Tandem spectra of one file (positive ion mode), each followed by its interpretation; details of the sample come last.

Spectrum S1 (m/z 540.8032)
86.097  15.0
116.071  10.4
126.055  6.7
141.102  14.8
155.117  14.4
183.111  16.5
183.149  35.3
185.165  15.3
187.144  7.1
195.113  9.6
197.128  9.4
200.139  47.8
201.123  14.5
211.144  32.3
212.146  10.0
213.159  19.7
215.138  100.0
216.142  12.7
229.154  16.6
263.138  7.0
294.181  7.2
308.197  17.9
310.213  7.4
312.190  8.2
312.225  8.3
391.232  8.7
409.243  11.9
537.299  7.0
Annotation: Low-mass fragments fit 116.071 C5H10NO2+, 86.097 C5H12N+. Often a marker: 86.097 (leucine or isoleucine immonium); isomers are possible. Eluted at 3.6 min.

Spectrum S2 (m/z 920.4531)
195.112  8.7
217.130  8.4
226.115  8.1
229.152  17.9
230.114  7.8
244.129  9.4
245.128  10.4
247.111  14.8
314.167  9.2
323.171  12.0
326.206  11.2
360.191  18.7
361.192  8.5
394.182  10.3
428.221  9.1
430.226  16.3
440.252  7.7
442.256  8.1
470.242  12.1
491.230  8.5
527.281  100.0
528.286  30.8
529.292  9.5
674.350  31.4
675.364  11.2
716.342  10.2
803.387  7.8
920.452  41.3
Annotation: Best ion formula, uncertain: C48H63N7NaO10+. (p = 0.51). Eluted at 3.7 min.

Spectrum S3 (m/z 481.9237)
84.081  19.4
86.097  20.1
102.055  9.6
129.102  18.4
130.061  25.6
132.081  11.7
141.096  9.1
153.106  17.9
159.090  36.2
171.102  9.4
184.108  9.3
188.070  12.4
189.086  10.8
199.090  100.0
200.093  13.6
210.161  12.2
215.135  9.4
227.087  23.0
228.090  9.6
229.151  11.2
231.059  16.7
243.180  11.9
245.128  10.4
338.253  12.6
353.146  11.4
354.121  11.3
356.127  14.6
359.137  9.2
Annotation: Low-mass fragments fit 102.055 C4H8NO2+, 86.097 C5H12N+, 84.081 C5H10N+. Often a marker: 86.097 (leucine or isoleucine immonium), 84.081 (lysine or pipecolate immonium); isomers are possible. Eluted at 4.5 min.

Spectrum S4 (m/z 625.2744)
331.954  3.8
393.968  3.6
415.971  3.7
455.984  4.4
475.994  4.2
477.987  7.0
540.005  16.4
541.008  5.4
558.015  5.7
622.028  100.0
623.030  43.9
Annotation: Best ion formula, uncertain: C24H51O14P2+. A better scan would help confirm this. Much of the strong signal is not assigned to this ion. Eluted at 5.7 min.

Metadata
Source given for the study: environmental samples
Acquired on: maXis
Preparation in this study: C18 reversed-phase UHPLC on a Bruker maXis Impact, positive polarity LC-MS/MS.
Material: bacterial isolate
Setting: cave
Study: Cave Bacteria Metabolic Profiling
Keywords: Cave Bacteria
Repository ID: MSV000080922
